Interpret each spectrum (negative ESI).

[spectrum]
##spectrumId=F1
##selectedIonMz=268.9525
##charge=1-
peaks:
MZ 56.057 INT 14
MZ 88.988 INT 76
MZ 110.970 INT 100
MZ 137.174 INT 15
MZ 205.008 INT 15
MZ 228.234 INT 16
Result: Reads as inorganic or metal-containing ion. A better scan would help confirm this. Confidence 0.78. RT = 5.6 min Energy setting: 40.

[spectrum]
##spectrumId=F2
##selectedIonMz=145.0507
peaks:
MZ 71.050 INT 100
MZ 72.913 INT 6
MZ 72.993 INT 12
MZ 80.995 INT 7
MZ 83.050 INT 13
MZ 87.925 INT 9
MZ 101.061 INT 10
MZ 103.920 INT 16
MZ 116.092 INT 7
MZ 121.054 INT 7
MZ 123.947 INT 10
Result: Neutral losses: C2H2O3 to 71.050. The spectrum may be mixed. RT = 5.6 min Energy setting: 40.

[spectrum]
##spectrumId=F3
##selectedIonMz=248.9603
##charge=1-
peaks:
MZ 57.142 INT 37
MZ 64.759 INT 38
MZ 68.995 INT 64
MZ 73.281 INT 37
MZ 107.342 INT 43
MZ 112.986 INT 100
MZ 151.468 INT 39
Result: Reads as inorganic or metal-containing ion. Confidence 0.80. RT = 5.7 min Energy setting: 40.

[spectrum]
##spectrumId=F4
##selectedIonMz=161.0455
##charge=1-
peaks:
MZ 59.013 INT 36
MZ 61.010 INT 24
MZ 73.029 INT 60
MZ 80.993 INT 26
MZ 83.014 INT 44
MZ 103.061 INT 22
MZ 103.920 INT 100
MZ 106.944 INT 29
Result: Composition C6H9O5-; not identified further. The spectrum may be mixed. RT = 5.7 min Energy setting: 40.

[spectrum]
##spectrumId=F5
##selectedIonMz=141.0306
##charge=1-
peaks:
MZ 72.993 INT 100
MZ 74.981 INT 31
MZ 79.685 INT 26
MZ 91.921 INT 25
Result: C5H5N2O3-; most likely C5H6N2O3 as [M-H]-. No structure assigned. Confidence 0.71. RT = 5.8 min Energy setting: 40.
Annotated peaks: m/z 72.993 C2HO3- loss of C3H4N2

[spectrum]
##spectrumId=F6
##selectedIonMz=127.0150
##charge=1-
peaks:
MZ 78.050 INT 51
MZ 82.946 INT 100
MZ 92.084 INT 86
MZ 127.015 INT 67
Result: Best ion formula, uncertain: C4H3N2O3-. RT = 5.9 min Energy setting: 40.

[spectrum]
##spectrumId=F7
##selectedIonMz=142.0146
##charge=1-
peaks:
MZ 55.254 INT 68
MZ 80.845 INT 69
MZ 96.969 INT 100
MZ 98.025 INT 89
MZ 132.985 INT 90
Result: Best ion formula, uncertain: C5H4NO4-. Much of the strong signal is not assigned to this ion. RT = 6.0 min Energy setting: 40.

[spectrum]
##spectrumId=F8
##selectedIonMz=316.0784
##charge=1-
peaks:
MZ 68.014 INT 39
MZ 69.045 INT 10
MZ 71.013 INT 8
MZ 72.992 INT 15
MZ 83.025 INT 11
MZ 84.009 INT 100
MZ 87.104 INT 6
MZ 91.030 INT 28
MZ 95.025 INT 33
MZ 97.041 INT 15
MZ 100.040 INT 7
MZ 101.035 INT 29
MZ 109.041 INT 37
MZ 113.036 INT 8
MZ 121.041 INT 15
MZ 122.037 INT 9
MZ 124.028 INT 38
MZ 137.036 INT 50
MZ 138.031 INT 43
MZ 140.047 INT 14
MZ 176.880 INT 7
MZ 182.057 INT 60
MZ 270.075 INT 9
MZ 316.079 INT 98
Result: Best ion formula, uncertain: C11H14N3O8-. Confidence 0.51. RT = 6.0 min Energy setting: 40.
Annotated peaks: m/z 68.014 C3H2NO-; m/z 69.045 C3H5N2-; m/z 71.013 C3H3O2-; m/z 72.992 C2HO3-; m/z 83.025 C3H3N2O-; m/z 84.009 C3H2NO2-; m/z 91.030 C5H3N2-; m/z 95.025 C4H3N2O-; m/z 97.041 C4H5N2O-; m/z 100.040 C4H6NO2-; m/z 101.035 C3H5N2O2-; m/z 109.041 C5H5N2O-; m/z 113.036 C4H5N2O2-; m/z 121.041 C6H5N2O- loss of C5H9NO7; m/z 122.037 C5H4N3O- loss of C6H10O7; m/z 124.028 C5H4N2O2-•; m/z 137.036 C6H5N2O2- loss of C5H9NO6; m/z 138.031 C5H4N3O2- loss of C6H10O6; m/z 140.047 C5H6N3O2- loss of C6H8O6; m/z 182.057 C7H8N3O3- loss of C4H6O5; m/z 316.079 C11H14N3O8- (precursor)

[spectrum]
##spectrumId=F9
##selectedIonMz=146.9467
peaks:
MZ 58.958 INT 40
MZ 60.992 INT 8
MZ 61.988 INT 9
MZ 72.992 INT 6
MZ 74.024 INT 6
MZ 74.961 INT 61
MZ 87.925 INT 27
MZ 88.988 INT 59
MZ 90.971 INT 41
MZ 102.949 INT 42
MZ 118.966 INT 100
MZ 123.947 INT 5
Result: Reads as inorganic or metal-containing ion. Confidence 0.80. The spectrum may be mixed. RT = 6.1 min Energy setting: 40.

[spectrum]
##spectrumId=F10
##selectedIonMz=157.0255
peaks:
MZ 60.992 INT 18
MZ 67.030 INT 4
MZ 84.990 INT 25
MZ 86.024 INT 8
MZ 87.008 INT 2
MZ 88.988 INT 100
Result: Best ion formula, uncertain: C5H5N2O4-. Confidence 0.70. The spectrum may be mixed. RT = 6.1 min Energy setting: 40.
Annotated peaks: m/z 60.992 CHO3- loss of C4H4N2O; m/z 67.030 C3H3N2- loss of C2H2O4; m/z 86.024 C3H4NO2- loss of C2HNO2; m/z 88.988 C2HO4- loss of C3H4N2

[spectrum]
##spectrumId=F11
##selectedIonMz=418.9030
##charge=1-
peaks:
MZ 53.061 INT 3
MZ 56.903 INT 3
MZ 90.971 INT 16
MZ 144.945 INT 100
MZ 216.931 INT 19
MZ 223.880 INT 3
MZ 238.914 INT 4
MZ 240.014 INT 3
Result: Reads as inorganic or metal-containing ion. Confidence 0.80. RT = 6.2 min Energy setting: 40.

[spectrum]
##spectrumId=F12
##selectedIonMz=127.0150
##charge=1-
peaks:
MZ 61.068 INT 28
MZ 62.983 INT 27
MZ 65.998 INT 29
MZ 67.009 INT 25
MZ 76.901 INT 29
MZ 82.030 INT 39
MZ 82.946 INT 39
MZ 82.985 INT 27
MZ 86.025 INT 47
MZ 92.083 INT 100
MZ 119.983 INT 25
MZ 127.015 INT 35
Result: Best ion formula, uncertain: C4H3N2O3-. Another ion of the same compound would help confirm this. Much of the strong signal is not assigned to this ion. RT = 6.3 min Energy setting: 40.

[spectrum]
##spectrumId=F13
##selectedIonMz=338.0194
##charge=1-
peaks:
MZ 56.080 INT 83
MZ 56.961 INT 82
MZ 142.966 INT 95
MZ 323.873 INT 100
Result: Reads as inorganic or metal-containing ion. Confidence 0.65. RT = 6.3 min Energy setting: 40.

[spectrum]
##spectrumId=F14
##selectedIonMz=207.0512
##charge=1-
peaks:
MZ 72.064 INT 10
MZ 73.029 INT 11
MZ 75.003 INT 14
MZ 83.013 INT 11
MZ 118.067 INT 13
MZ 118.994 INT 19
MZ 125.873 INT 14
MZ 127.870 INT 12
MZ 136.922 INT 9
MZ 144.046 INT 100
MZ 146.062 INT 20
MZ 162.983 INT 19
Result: Composition C7H11O7-; not identified further. A better scan would help confirm this. Much of the strong signal is not assigned to this ion. The spectrum may be mixed. RT = 6.5 min Energy setting: 40.

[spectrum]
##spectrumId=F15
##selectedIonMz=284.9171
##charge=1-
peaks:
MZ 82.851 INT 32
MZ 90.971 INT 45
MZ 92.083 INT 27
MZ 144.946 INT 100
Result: Reads as inorganic or metal-containing ion. Confidence 0.80. RT = 6.5 min Energy setting: 40.

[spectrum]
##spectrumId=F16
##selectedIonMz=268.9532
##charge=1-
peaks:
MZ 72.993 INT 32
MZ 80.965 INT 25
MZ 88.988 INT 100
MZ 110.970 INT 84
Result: Reads as inorganic or metal-containing ion. Confidence 0.65. RT = 6.7 min Energy setting: 40.

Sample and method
Species: Canis lupus familiaris
Mass spectrometer: Thermo Q Exactive Orbitrap
Material: serum
This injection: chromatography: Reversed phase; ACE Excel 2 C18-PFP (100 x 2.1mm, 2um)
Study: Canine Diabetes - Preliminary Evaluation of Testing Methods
